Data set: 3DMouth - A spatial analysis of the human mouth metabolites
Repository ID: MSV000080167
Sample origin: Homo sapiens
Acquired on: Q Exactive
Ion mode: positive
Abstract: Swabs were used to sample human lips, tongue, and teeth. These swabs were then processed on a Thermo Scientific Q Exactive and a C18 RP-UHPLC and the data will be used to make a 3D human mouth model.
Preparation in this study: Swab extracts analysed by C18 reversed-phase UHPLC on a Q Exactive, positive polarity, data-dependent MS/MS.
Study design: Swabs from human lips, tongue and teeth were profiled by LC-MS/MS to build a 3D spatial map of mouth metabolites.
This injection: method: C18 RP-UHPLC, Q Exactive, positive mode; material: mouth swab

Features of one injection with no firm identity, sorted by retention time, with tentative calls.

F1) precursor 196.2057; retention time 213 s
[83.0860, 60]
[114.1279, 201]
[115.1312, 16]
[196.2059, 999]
Likely N,N-Dicyclohexylmethylamine, CN(C1CCCCC1)C1CCCCC1 (C13H25N, [M+H]+). Class: Organonitrogen compounds.
Chance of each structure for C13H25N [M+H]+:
0.88 N,N-Dicyclohexylmethylamine, CN(C1CCCCC1)C1CCCCC1
0.05 N-hept-6-enylcyclohexanamine, C=CCCCCCNC1CCCCC1
0.07 other
Peak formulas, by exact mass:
83.0860 C6H11+ (piece *C1CCCCC1)
114.1279 C7H16N+ (piece *N(C)C1CCCCC1)
196.2059 C13H26N+ (precursor)

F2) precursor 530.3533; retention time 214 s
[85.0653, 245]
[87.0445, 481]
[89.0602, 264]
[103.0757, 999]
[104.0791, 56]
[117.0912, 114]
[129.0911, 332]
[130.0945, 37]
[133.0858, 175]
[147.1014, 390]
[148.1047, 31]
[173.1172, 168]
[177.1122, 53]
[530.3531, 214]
[M+NH4]+ of C24H48O11; best candidate, uncertain: C=CCOCCOCCOCCOCCOCCOCCOCCOCCOCCOCCOC. Class: Organooxygen compounds.
Chance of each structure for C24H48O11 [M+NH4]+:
0.53 C=CCOCCOCCOCCOCCOCCOCCOCCOCCOCCOCCOC
0.03 C=COCCCOCCOCCOCCOCCOCCOCCOCCOCCOCCOC
0.44 other
Peak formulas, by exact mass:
85.0653 C5H9O+
87.0445 C4H7O2+
89.0602 C4H9O2+
103.0757 C5H11O2+
117.0912 C6H13O2+
129.0911 C7H13O2+
147.1014 C7H15O3+
173.1172 C9H17O3+
177.1122 C8H17O4+
530.3531 C24H52NO11+ (precursor)

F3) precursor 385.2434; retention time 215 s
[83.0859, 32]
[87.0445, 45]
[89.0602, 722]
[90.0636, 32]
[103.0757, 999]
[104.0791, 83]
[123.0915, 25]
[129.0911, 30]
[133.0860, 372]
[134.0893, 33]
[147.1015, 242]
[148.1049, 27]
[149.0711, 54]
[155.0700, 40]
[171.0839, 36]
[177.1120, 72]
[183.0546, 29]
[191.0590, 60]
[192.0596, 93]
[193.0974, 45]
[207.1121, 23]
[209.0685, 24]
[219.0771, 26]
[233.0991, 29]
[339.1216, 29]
[M+H]+ of C17H36O9; best candidate, uncertain: COCCOCCOCCOCCOCCOCCOCCOCCO.
Chance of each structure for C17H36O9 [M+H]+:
0.52 COCCOCCOCCOCCOCCOCCOCCOCCO
0.48 other
Peak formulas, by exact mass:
87.0445 C4H7O2+
89.0602 C4H9O2+
103.0757 C5H11O2+
147.1015 C7H15O3+
177.1120 C8H17O4+

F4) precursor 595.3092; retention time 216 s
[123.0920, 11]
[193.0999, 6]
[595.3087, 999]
Ion formula C26H52KO12+; adduct and structure open. Another ion of the same compound would help confirm this.

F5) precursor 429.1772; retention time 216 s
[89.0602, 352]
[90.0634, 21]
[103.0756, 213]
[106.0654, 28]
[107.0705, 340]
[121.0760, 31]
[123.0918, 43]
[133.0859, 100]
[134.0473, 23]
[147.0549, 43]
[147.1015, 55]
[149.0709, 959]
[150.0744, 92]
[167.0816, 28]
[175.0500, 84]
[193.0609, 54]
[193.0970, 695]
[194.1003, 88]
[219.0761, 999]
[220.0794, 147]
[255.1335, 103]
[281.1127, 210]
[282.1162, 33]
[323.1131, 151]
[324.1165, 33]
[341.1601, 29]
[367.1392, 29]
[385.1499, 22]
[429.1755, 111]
Ion formula probably C21H25N4O6+.
Chance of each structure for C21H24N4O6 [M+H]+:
0.14 Cc1ccc(NC(=O)Nc2ccc(C)c(NC(=O)OCCOCCO)c2)cc1N=C=O (in silico)
0.86 other
Peak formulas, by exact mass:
103.0756 C5H11O2+
107.0705 C4H11O3+
123.0918 C7H11N2+
147.0549 C8H7N2O+
147.1015 C7H15O3+
149.0709 C8H9N2O+
175.0500 C9H7N2O2+
193.0609 C9H9N2O3+
193.0970 C10H13N2O2+
219.0761 C11H11N2O3+
255.1335 C12H19N2O4+
281.1127 C13H17N2O5+
323.1131 C17H15N4O3+
429.1755 C21H25N4O6+ (precursor)

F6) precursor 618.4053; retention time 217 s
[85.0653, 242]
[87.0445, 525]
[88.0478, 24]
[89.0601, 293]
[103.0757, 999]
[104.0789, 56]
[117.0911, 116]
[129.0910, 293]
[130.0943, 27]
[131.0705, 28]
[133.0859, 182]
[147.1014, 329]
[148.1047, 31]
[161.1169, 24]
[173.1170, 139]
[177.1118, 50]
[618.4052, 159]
[M+NH4]+ of C28H56O13; best candidate, uncertain: C=CCOCCOCCOCCOCCOCCOCCOCCOCCOCCOCCOCCOCCOC.
Chance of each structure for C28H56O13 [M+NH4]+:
0.58 C=CCOCCOCCOCCOCCOCCOCCOCCOCCOCCOCCOCCOCCOC
0.05 COCCOCCOCCOCCOCCOCCOCCOCCOCCOCCOCCOC1CCCCO1
0.03 C=COCCCOCCOCCOCCOCCOCCOCCOCCOCCOCCOCCOCCOC
0.34 other
Peak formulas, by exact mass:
85.0653 C5H9O+
87.0445 C4H7O2+
89.0601 C4H9O2+
103.0757 C5H11O2+
117.0911 C6H13O2+
129.0910 C7H13O2+
147.1014 C7H15O3+
173.1170 C9H17O3+
177.1118 C8H17O4+
618.4052 C28H60NO13+ (precursor)

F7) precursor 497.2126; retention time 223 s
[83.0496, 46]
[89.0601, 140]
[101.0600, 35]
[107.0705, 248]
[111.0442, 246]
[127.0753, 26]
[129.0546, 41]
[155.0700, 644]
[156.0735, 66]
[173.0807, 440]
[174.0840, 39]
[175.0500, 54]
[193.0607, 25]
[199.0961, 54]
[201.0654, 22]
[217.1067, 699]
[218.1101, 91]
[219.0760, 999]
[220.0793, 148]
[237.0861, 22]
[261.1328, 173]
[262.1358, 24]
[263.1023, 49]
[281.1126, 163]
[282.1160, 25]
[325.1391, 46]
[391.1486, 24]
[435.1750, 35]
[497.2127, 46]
Probably not a sample metabolite as such: magnesium adduct ion, MgC17H37N4O9S+.

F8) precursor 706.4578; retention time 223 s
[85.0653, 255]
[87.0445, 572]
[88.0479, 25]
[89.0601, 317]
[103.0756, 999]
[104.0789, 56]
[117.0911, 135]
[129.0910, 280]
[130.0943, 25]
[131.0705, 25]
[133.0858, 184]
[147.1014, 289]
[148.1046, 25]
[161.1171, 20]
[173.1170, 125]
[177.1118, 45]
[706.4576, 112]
Ion formula probably C32H68NO15+.
Chance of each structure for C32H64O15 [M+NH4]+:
0.30 C=CCOCCOCCOCCOCCOCCOCCOCCOCCOCCOCCOCCOCCOCCOCCOC
0.03 COCCOCCOCCOCCOCCOCCOCCOCCOCCOCCOCCOCCOCCOC1CCCCO1 (in silico)
0.03 C=C(C)OCCOCCOCCOCCOCCOCCOCCOCCOCCOCCOCCOCCOCCOCCOC (in silico)
0.64 other
Peak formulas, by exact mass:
85.0653 C5H9O+
87.0445 C4H7O2+
89.0601 C4H9O2+
103.0756 C5H11O2+
117.0911 C6H13O2+
129.0910 C7H13O2+
147.1014 C7H15O3+
173.1170 C9H17O3+
177.1118 C8H17O4+
706.4576 C32H68NO15+ (precursor)

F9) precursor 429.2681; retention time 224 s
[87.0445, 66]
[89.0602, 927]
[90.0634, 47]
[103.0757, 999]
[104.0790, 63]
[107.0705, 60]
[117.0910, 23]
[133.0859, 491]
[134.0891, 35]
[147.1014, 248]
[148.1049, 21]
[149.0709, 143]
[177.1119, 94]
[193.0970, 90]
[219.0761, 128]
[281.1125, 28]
Likely nonaethylene glycol monomethyl ether, COCCOCCOCCOCCOCCOCCOCCOCCOCCO (C19H40O10, [M+H]+). Class: Organooxygen compounds.
Chance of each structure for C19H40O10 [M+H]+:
0.76 nonaethylene glycol monomethyl ether, COCCOCCOCCOCCOCCOCCOCCOCCOCCO
0.24 other
Peak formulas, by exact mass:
87.0445 C4H7O2+
89.0602 C4H9O2+
103.0757 C5H11O2+ (piece *CCOCCOC)
107.0705 C4H11O3+ (piece *OCCOCCO)
147.1014 C7H15O3+ (piece *CCOCCOCCOC)
177.1119 C8H17O4+

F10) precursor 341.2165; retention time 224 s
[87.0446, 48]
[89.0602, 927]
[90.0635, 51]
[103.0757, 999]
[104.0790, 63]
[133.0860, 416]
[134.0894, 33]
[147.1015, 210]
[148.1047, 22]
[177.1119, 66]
[M+H]+ of C15H32O8; a weak lead is COCCOCCOCCOCCOCCOCCOCCO or something close to it.
Chance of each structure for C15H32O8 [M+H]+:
0.50 COCCOCCOCCOCCOCCOCCOCCO
0.50 other
Peak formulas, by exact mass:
87.0446 C4H7O2+
89.0602 C4H9O2+
103.0757 C5H11O2+
147.1015 C7H15O3+
177.1119 C8H17O4+

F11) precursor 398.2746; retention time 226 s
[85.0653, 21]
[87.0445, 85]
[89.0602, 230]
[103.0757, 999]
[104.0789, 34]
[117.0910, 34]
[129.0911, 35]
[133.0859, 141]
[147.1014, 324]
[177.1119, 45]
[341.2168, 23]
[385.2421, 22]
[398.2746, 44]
[M+NH4]+ of C18H36O8; best candidate, uncertain: C=CCOCCOCCOCCOCCOCCOCCOCCOC.
Chance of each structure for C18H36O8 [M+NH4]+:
0.68 C=CCOCCOCCOCCOCCOCCOCCOCCOC
0.32 other
Peak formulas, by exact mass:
87.0445 C4H7O2+
89.0602 C4H9O2+
103.0757 C5H11O2+
147.1014 C7H15O3+
177.1119 C8H17O4+
398.2746 C18H40NO8+ (precursor)

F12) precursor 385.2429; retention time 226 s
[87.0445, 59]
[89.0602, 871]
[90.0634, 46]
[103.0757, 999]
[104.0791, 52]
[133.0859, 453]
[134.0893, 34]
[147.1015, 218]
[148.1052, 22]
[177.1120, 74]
[M+H]+ of C17H36O9; best candidate, uncertain: COCCOCCOCCOCCOCCOCCOCCOCCO.
Chance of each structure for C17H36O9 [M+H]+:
0.53 COCCOCCOCCOCCOCCOCCOCCOCCO
0.47 other
Peak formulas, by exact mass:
87.0445 C4H7O2+
89.0602 C4H9O2+
103.0757 C5H11O2+
147.1015 C7H15O3+
177.1120 C8H17O4+

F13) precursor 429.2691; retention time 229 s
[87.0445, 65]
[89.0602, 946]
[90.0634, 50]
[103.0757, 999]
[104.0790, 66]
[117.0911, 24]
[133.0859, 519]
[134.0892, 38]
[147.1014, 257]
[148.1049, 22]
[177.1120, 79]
Likely nonaethylene glycol monomethyl ether, COCCOCCOCCOCCOCCOCCOCCOCCOCCO (C19H40O10, [M+H]+).
Chance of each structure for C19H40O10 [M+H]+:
0.76 nonaethylene glycol monomethyl ether, COCCOCCOCCOCCOCCOCCOCCOCCOCCO
0.24 other
Peak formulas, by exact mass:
87.0445 C4H7O2+
89.0602 C4H9O2+
103.0757 C5H11O2+ (piece *CCOCCOC)
147.1014 C7H15O3+ (piece *CCOCCOCCOC)
177.1120 C8H17O4+

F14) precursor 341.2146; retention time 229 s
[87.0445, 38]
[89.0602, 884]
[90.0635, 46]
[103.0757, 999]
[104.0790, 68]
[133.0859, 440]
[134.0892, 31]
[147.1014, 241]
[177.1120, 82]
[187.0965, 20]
[M+H]+ of C15H32O8; a weak lead is COCCOCCOCCOCCOCCOCCOCCO or something close to it.
Chance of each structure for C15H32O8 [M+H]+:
0.50 COCCOCCOCCOCCOCCOCCOCCO
0.50 other
Peak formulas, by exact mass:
89.0602 C4H9O2+
103.0757 C5H11O2+
147.1014 C7H15O3+
177.1120 C8H17O4+

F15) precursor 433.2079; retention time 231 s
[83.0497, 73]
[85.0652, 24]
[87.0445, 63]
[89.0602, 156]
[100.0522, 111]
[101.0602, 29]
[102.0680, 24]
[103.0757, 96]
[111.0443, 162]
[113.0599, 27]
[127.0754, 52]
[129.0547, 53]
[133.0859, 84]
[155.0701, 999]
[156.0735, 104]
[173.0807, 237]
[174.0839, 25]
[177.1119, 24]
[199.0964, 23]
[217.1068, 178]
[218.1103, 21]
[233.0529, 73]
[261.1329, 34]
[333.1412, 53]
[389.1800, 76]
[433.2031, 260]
[M+H]+ of C20H32O10; best candidate, uncertain: 1,4,7,14,17,20-hexaoxacyclohexacosane-8,13,21,26-tetrone, O=C1CCCCC(=O)OCCOCCOC(=O)CCCCC(=O)OCCOCCO1.
Chance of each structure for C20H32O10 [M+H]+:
0.64 1,4,7,14,17,20-hexaoxacyclohexacosane-8,13,21,26-tetrone, O=C1CCCCC(=O)OCCOCCOC(=O)CCCCC(=O)OCCOCCO1
0.36 other
Peak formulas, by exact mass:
83.0497 C5H7O+
87.0445 C4H7O2+
89.0602 C4H9O2+
103.0757 C5H11O2+
111.0443 C6H7O2+
127.0754 C7H11O2+
129.0547 C6H9O3+
173.0807 C8H13O4+
217.1068 C10H17O5+
389.1800 C18H29O9+ (C2H4O lost)
433.2031 C20H33O10+ (precursor)

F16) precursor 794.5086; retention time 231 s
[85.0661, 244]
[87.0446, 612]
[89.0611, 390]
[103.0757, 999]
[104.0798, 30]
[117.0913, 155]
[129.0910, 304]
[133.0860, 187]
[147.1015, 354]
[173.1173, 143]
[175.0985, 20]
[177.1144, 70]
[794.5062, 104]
Ion formula probably C36H76NO17+.
Chance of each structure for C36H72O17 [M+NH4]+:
0.39 C=CCOCCOCCOCCOCCOCCOCCOCCOCCOCCOCCOCCOCCOCCOCCOCCOCCOC
0.06 C=COCCCOCCOCCOCCOCCOCCOCCOCCOCCOCCOCCOCCOCCOCCOCCOCCOC
0.55 other
Peak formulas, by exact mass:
85.0661 C5H9O+
87.0446 C4H7O2+
89.0611 C4H9O2+
103.0757 C5H11O2+
117.0913 C6H13O2+
129.0910 C7H13O2+
147.1015 C7H15O3+
173.1173 C9H17O3+
794.5062 C36H76NO17+ (precursor)
